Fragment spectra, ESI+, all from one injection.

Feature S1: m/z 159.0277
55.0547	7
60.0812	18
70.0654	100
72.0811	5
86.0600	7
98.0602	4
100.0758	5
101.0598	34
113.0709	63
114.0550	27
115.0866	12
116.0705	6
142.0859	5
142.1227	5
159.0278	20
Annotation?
Composition C5H4N4NaO+; not identified further. Possibly formed in the source. Some main peaks are unassigned, so the spectrum may be mixed. Elutes at 21 s.

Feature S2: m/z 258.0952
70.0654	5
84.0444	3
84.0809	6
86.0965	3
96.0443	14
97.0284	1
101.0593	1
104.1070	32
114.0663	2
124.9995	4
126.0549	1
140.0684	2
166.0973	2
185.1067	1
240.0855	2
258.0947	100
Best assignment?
[M+Na]+ of C9H17NO6; a weak lead is Methyl 2-acetamido-2-deoxy-glucopyranoside, COC1OC(CO)C(O)C(O)C1NC(C)=O or something close to it. Likely class: Organooxygen compounds. Another ion of the same compound would help confirm this. Estimated probability 0.59. Elutes at 22 s.
Peak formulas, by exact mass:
70.0654: C4H8N+
84.0444: C4H6NO+
84.0809: C5H10N+
86.0965: C5H12N+
96.0443: C5H6NO+
97.0284: C5H5O2+
101.0593: C5H9O2+
104.1070: C5H14NO+
126.0549: C6H8NO2+
140.0684: C5H11NNaO2+
258.0947: precursor

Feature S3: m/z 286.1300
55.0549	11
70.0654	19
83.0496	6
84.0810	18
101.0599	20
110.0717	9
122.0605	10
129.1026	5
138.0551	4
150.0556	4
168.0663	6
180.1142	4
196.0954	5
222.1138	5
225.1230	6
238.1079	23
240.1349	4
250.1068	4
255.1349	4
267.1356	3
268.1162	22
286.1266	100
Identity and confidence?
Losses from the precursor: CH2O2 + H2O to 222.1138. Low-mass fragments fit 138.0551 C7H8NO2+, 129.1026 C6H13N2O+, 122.0605 C7H8NO+, 101.0599 C5H9O2+, 84.0810 C5H10N+, 83.0496 C5H7O+, 70.0654 C4H8N+, 55.0549 C4H7+. Possible markers: 84.0810 (lysine or pipecolate immonium), 70.0654 (proline immonium). Elutes at 22 s.

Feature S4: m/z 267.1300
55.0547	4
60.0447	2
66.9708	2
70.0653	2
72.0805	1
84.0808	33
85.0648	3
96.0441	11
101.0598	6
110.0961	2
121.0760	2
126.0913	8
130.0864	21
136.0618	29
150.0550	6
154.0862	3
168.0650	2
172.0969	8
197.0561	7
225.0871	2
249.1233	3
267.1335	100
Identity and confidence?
Low-mass fragments fit 172.0969 C8H14NO3+, 154.0862 C8H12NO2+, 136.0618 C5H6N5+, 130.0864 C6H12NO2+, 126.0913 C7H12NO+, 110.0961 C7H12N+, 101.0598 C5H9O2+, 96.0441 C5H6NO+, 85.0648 C5H9O+, 84.0808 C5H10N+, 70.0653 C4H8N+, 60.0447 C2H6NO+, 55.0547 C4H7+. Possible markers: 136.0618 (protonated adenine), 84.0808 (lysine or pipecolate immonium). Elutes at 23 s.

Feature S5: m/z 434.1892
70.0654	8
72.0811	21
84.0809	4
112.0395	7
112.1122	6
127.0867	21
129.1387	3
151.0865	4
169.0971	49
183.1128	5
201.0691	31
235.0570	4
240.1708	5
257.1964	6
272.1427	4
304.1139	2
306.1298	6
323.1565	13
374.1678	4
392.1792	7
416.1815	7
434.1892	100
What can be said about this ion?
C17H32N5O4S2+; most likely C17H31N5O4S2 as [M+H]+. No structure assigned. Likely class: Carboxylic acids and derivatives. Estimated probability 0.87. Elutes at 24 s.
Peak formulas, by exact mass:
70.0654: C4H8N+
72.0811: C4H10N+
84.0809: C5H10N+
112.0395: C5H6NO2+
112.1122: C7H14N+
127.0867: C6H11N2O+
129.1387: C7H17N2+
151.0865: C8H11N2O+
169.0971: C8H13N2O2+
183.1128: C9H15N2O2+
240.1708: C12H22N3O2+
257.1964: C12H25N4O2+
272.1427: C12H22N3O2S+
304.1139: C12H22N3O2S2+
306.1298: C12H24N3O2S2+
323.1565: C12H27N4O2S2+
374.1678: C15H28N5O2S2+ (C2H4O2 lost)
392.1792: C15H30N5O3S2+ (C2H2O lost)
434.1892: precursor

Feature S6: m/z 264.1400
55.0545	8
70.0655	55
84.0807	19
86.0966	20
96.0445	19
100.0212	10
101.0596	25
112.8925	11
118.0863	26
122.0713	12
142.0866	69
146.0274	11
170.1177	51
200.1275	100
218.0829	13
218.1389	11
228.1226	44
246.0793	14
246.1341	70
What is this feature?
Low-mass fragments fit 96.0445 C5H6NO+, 86.0966 C5H12N+, 84.0807 C5H10N+, 70.0655 C4H8N+, 55.0545 C4H7+. Possible markers: 86.0966 (leucine or isoleucine immonium), 84.0807 (lysine or pipecolate immonium), 70.0655 (proline immonium). Elutes at 24 s.

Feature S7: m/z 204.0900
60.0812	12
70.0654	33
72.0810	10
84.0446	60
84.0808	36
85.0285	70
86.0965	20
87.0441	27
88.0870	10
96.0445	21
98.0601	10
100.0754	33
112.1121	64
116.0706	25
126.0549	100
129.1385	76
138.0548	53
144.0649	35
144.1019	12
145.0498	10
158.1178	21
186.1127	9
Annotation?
Low-mass fragments fit 138.0548 C7H8NO2+, 112.1121 C7H14N+, 100.0754 C5H10NO+, 98.0601 C5H8NO+, 96.0445 C5H6NO+, 88.0870 C3H10N3+, 86.0965 C5H12N+, 84.0808 C5H10N+, 84.0446 C4H6NO+, 72.0810 C4H10N+, 70.0654 C4H8N+, 60.0812 C3H10N+. Possible markers: 86.0965 (leucine or isoleucine immonium), 84.0808 (lysine or pipecolate immonium), 84.0446 (glutamate or glutamine fragment). Elutes at 24 s.

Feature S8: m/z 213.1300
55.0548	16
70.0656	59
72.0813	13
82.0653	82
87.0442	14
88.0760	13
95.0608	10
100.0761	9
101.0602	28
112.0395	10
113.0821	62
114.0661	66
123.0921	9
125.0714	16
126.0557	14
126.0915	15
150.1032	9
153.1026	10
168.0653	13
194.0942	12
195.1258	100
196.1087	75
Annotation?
Low-mass fragments fit 55.0548 C4H7+. Elutes at 25 s.

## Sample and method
Source: Rattus
Instrument: Q Exactive
Preparation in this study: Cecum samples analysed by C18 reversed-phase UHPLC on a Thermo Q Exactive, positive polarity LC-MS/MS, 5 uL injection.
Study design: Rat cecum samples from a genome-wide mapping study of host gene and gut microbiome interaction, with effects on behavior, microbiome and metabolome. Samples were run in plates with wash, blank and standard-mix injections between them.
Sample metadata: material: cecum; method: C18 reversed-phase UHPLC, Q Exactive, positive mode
Study: SEED - Rat Cecum
Keywords: SEED, CMI, rat, cecum
Repository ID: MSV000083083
